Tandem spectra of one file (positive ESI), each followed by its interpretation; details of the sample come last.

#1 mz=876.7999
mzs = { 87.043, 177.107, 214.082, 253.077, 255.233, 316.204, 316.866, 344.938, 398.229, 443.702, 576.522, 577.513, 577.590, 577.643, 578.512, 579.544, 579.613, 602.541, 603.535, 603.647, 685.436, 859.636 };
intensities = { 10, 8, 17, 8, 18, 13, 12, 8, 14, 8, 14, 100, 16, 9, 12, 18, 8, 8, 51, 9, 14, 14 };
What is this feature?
Tentative composition C55H106NO6+. Observed at 11.3 min.

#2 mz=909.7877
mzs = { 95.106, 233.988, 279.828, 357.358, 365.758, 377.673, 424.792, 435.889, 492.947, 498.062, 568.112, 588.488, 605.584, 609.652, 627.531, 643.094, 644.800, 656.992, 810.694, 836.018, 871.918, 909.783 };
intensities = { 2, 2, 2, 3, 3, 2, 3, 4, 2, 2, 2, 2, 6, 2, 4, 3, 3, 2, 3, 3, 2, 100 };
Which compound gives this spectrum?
Tentative composition C57H106NaO6+. Another ion of the same compound would help confirm this. Observed at 11.4 min.

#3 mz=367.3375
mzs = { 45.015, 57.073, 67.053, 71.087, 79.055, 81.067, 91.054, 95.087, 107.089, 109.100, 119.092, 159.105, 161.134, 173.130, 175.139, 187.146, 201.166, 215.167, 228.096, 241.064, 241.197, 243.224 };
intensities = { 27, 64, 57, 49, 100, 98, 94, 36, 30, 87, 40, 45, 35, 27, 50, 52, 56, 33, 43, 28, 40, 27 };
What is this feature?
Tentative composition C27H43+. A better scan would help confirm this. Much of the strong signal is not assigned to this ion. Observed at 11.4 min.

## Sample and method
Source: Rattus norvegicus
Material: plasma
Group: pooled sample per diet group
Method: lipidomics CSH MS/MS positive
Treatment: whole grain + resistant starch
Title: Metabolomics Workbench ST000343 - GNPS - Modification of metabolites by gut microbiota in response to diet
Repository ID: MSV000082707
